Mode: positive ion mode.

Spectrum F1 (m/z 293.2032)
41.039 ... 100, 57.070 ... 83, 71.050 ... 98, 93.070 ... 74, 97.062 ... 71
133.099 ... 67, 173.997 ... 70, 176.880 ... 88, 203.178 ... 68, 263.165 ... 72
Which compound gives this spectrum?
Fragments with one fitting formula: 93.070 C7H9+, 57.070 C4H9+, 41.039 C3H5+. No confident formula. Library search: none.

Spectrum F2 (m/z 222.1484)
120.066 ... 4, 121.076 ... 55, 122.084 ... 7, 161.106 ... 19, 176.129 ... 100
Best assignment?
Fragments with one fitting formula: 161.106 C10H13N2+. No confident formula. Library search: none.

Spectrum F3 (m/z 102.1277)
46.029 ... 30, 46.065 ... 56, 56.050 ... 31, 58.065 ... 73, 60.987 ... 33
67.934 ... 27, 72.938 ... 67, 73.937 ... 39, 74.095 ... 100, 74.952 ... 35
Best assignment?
Ion C6H16N+, likely [M+H]+ of C6H15N; structure open. Much of the strong signal is not assigned to this ion.

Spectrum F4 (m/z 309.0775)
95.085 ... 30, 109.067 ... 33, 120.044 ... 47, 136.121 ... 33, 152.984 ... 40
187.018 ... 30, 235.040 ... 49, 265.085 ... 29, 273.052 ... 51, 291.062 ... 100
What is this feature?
Fragments with one fitting formula: 95.085 C7H11+. No confident formula. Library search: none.

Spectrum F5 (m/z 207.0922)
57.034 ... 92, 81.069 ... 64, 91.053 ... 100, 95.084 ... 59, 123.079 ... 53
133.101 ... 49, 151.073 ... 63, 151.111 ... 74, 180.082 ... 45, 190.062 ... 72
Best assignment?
Ion formula probably C14H11N2+. This spectrum alone may not be enough to confirm it. Much of the strong signal is not assigned to this ion.

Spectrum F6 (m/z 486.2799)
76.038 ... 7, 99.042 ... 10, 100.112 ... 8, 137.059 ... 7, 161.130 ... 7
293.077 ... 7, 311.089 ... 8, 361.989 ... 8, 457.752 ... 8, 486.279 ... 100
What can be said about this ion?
Fragments with one fitting formula: 100.112 C6H14N+, 76.038 C2H6NO2+. No confident formula. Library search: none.

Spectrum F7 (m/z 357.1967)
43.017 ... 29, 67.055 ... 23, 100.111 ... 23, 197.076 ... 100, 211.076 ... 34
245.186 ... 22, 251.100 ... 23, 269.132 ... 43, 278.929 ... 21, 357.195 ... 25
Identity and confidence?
Fragments with one fitting formula: 67.055 C5H7+, 43.017 C2H3O+. No confident formula. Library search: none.

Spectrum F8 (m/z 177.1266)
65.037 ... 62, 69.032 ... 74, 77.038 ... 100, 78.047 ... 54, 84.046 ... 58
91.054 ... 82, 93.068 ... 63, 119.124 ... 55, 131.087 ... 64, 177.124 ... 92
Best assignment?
Fragments with one fitting formula: 91.054 C7H7+, 77.038 C6H5+. Often a marker: 91.054 (benzyl or tropylium); isomers are possible. No confident formula. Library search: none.

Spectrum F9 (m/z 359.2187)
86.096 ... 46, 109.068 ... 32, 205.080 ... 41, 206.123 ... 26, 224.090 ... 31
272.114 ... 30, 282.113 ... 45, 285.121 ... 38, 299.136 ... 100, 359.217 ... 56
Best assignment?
Fragments with one fitting formula: 86.096 C5H12N+. Often a marker: 86.096 (leucine or isoleucine immonium); isomers are possible. No confident formula. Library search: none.

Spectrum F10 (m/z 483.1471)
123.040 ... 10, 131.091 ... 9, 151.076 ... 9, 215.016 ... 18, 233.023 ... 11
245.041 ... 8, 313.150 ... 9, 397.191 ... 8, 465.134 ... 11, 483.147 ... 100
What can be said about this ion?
Fragments with one fitting formula: 151.076 C9H11O2+. No confident formula. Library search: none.

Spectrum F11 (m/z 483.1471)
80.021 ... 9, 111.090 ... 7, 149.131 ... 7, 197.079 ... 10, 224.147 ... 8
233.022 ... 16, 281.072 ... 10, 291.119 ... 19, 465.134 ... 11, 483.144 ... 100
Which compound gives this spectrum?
No confident formula. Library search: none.

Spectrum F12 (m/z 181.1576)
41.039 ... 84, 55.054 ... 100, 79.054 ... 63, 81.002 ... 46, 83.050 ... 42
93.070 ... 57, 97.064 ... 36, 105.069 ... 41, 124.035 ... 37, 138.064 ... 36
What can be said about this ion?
Ion formula probably C12H21O+. Much of the strong signal is not assigned to this ion.

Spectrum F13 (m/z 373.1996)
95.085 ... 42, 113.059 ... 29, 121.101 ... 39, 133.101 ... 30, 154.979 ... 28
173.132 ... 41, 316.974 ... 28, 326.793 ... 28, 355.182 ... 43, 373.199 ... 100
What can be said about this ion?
Ion formula probably C22H29O5+. Much of the strong signal is not assigned to this ion.

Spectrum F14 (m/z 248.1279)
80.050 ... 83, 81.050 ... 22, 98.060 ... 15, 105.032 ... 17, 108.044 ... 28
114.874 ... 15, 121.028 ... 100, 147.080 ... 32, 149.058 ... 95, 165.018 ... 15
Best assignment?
Ion C14H18NO3+, likely [M+H]+ of C14H17NO3; structure open.

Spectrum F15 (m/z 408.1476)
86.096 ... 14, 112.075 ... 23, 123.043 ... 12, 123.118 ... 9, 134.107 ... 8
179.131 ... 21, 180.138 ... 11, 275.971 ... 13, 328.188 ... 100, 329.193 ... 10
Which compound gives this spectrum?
Fragments with one fitting formula: 86.096 C5H12N+. No confident formula. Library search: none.

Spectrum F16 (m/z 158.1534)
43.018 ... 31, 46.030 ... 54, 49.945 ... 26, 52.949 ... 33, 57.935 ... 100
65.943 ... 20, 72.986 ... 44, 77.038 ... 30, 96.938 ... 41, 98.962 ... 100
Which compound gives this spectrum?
Ion formula probably C9H20NO+. This spectrum alone may not be enough to confirm it. Much of the strong signal is not assigned to this ion.

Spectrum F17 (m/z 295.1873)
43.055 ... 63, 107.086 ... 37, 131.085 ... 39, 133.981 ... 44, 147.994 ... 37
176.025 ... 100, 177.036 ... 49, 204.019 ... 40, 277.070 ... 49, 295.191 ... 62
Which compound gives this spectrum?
Fragments with one fitting formula: 43.055 C3H7+. No confident formula. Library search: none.

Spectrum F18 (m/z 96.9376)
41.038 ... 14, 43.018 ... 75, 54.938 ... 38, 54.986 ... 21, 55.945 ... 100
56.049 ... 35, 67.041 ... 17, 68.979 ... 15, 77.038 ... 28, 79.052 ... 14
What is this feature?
No confident formula. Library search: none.

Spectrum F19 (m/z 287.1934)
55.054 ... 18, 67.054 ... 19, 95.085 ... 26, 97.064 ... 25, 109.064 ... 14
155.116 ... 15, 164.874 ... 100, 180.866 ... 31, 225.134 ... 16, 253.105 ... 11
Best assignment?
Fragments with one fitting formula: 67.054 C5H7+, 55.054 C4H7+. No confident formula. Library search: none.

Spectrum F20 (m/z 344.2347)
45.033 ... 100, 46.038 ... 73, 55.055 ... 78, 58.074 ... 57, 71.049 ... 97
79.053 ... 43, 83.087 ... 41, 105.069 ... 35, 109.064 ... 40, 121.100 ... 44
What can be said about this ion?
Fragments with one fitting formula: 79.053 C6H7+, 45.033 C2H5O+. No confident formula. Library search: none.

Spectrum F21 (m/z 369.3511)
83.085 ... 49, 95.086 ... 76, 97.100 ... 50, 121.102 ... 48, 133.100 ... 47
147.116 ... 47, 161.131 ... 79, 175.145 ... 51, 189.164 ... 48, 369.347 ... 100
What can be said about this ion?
Fragments with one fitting formula: 121.102 C9H13+, 95.086 C7H11+. No confident formula. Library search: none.

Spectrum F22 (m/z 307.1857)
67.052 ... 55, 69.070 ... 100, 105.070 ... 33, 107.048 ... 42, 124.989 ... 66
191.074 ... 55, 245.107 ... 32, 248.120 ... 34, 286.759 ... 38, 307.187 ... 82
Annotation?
Fragments with one fitting formula: 105.070 C8H9+, 69.070 C5H9+. No confident formula. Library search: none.

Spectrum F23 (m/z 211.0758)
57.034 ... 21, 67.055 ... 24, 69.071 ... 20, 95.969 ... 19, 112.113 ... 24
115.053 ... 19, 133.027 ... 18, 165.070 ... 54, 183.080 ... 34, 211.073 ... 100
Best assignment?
Losses from the precursor: CH2O2 to 165.070. Fragments with one fitting formula: 115.053 C9H7+, 57.034 C3H5O+. No confident formula. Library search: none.

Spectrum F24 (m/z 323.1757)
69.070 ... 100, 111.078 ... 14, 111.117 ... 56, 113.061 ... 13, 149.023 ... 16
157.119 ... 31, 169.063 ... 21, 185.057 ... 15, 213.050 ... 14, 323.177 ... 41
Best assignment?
Fragments with one fitting formula: 111.117 C8H15+, 69.070 C5H9+. No confident formula. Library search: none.

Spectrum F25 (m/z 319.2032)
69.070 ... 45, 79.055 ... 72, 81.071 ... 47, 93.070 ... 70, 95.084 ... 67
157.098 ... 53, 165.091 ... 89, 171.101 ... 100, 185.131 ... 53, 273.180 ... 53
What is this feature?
Fragments with one fitting formula: 93.070 C7H9+, 69.070 C5H9+. No confident formula. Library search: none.

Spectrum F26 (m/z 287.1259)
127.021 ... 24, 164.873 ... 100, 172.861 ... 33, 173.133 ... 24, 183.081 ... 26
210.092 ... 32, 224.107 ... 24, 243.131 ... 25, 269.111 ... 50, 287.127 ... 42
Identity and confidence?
Fragments with one fitting formula: 173.133 C13H17+. No confident formula. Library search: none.

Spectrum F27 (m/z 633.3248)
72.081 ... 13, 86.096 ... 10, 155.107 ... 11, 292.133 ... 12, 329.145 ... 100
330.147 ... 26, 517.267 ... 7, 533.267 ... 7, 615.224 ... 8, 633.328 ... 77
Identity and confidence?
Fragments with one fitting formula: 155.107 C9H15O2+, 86.096 C5H12N+, 72.081 C4H10N+. No confident formula. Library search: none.

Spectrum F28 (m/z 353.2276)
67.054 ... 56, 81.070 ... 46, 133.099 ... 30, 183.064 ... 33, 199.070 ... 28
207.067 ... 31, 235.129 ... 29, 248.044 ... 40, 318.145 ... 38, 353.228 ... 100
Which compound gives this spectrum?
Fragments with one fitting formula: 81.070 C6H9+, 67.054 C5H7+. No confident formula. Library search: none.

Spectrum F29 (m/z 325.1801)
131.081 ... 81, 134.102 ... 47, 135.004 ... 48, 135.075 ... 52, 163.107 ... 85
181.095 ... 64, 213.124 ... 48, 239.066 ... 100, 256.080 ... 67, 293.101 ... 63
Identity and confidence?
Fragments with one fitting formula: 163.107 C6H15N2O3+, 131.081 C5H11N2O2+. No confident formula. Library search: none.

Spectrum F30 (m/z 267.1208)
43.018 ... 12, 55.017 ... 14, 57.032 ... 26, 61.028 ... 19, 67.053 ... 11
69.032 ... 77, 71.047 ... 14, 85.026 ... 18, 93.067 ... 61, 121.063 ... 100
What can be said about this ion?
Losses from the precursor: C6H10O4 to 121.063. Fragments with one fitting formula: 61.028 C2H5O2+, 43.018 C2H3O+. No confident formula. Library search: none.

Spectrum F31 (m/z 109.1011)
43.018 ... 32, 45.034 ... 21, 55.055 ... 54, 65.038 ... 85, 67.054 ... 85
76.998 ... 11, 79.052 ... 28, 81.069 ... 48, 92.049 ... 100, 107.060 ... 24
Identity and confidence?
Ion formula probably C8H13+. This spectrum alone may not be enough to confirm it.
Peak formulas, by exact mass: m/z 55.055 C4H7+ loss of C4H6; m/z 65.038 C5H5+ loss of C3H8; m/z 67.054 C5H7+ loss of C3H6; m/z 81.069 C6H9+ loss of C2H4

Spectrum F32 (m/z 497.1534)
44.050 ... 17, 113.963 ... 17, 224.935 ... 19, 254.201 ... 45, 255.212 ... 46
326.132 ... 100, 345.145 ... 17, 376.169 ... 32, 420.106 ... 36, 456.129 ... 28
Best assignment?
Fragments with one fitting formula: 44.050 C2H6N+. No confident formula. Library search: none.

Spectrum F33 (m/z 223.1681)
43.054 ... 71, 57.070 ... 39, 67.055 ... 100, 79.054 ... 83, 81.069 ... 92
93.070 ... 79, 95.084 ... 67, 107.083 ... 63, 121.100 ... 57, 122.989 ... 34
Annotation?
Ion formula probably C14H23O2+.

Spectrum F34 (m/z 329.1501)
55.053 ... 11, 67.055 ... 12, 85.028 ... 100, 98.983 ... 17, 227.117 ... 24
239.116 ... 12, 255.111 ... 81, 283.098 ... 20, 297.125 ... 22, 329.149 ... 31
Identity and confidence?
Losses from the precursor: CH4O to 297.125. Fragments with one fitting formula: 85.028 C4H5O2+, 67.055 C5H7+, 55.053 C4H7+. No confident formula. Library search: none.

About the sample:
Source: Homo sapiens
Mass spectrometer: 6545 Q-TOF LC/MS
Project: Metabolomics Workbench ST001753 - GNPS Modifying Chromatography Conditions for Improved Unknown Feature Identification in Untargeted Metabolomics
